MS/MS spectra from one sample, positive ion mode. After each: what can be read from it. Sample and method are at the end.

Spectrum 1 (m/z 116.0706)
{70.065, 1000} C4H8N+
{116.071, 282} C5H10NO2+ (precursor)
What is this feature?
Likely formula C5H9NO2 ([M+H]+, ion C5H10NO2+). A better scan would help confirm this. (p = 0.83). Eluted at 19.4 min. Energy setting: 40.

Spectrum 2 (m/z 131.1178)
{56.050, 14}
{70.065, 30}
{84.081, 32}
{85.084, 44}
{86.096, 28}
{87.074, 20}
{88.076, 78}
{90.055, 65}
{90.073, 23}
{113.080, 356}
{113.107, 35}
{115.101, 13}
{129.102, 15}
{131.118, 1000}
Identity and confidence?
Composition C6H15N2O+; not identified further. Eluted at 19.5 min. Energy setting: 40.

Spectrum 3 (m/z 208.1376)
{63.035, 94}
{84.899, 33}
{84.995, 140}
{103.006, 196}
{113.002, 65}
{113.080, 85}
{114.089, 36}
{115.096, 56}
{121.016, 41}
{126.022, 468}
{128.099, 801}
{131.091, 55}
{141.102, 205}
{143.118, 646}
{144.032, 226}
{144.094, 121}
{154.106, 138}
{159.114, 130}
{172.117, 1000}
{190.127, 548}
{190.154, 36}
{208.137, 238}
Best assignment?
Precursor loses H2O to 190.127, 2 H2O to 172.117, 3 H2O to 154.106. No confident formula. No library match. Eluted at 19.5 min. Energy setting: 40.

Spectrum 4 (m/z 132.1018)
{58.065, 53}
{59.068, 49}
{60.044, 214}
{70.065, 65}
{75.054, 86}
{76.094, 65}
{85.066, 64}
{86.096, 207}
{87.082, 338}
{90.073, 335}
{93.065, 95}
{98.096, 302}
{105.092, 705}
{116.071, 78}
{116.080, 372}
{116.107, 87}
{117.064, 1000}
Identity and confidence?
Likely formula C6H13NO2 ([M+H]+, ion C6H14NO2+). Eluted at 19.4 min. Energy setting: 40.

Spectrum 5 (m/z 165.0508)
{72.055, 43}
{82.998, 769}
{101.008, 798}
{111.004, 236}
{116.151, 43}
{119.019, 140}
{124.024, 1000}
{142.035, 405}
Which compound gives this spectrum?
Likely magnesium adduct ion: MgC6H9N2O2+. (p = 0.87). Eluted at 19.4 min. Energy setting: 40.

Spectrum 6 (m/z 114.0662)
{52.042, 10}
{72.045, 13} C3H6NO+
{86.071, 144} C3H8N3+
{114.066, 1000} C4H8N3O+ (precursor)
Identity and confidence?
Likely formula C4H7N3O ([M+H]+, ion C4H8N3O+). (p = 0.80). Eluted at 19.6 min. Energy setting: 40.
Candidates for C4H7N3O [M+H]+, with the chance of each: Creatinine, CN1CC(=O)NC1=N: 27%; not listed: 73%

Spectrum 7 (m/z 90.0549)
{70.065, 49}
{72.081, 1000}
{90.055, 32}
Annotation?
Ion formula probably C3H8NO2+. Some main peaks are unassigned, so the spectrum may be mixed. Eluted at 19.4 min. Energy setting: 40.

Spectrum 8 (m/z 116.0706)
{55.055, 101} C4H7+
{59.060, 34}
{72.081, 1000} C4H10N+
{77.070, 184}
What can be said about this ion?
Likely formula C5H9NO2 ([M+H]+, ion C5H10NO2+). (p = 0.90). Eluted at 19.5 min. Energy setting: 40.

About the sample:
Source: Mus musculus
MS platform: Thermo Q Exactive Orbitrap
Study design: Mouse embryonic stem cell derived eye organoids were analysed by LC-MS/MS without isotopic labeling to document the natural abundance of isotopic carbons in metabolites. Three biologically independent samples were collected with no treatment.
Strain: Rx-GFP knock-in EB5 embryonic stem cell line
Material: embryonic stem cell derived eye organoids
Genotype: wild type
Treatment: none (no isotopic labeling)
Extract: 80% methanol
Dataset: Natural abundance of isotopic metabolite detection in mouse eye orgnaoids.
